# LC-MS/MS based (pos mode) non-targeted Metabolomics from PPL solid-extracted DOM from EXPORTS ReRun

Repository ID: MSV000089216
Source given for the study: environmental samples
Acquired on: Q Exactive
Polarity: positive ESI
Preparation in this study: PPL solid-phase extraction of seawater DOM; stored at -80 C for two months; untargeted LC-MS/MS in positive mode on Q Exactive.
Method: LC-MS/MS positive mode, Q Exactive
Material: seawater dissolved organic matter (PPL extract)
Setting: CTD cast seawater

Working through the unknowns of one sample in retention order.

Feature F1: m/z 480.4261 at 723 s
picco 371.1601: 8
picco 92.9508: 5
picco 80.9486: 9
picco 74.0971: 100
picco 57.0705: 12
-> By mass alone: 74.0971 C4H12N+, 57.0705 C4H9+. Formula: undetermined. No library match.

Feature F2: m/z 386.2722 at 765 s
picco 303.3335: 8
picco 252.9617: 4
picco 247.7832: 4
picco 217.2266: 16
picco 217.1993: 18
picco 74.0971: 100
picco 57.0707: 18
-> By mass alone: 74.0971 C4H12N+. Candidate ion formulas, none certain: C21H40NO3S+, score 0.49. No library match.

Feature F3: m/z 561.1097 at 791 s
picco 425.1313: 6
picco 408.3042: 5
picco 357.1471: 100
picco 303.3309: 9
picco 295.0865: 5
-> Candidate ion formulas, none certain: C19H27N2NaO14P+, score 0.11. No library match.

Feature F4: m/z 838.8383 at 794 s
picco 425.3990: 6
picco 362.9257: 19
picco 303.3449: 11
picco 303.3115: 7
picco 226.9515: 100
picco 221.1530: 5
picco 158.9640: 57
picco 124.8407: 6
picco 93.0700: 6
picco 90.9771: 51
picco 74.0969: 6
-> By mass alone: 93.0700 C7H9+, 74.0969 C4H12N+. Formula: undetermined. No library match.
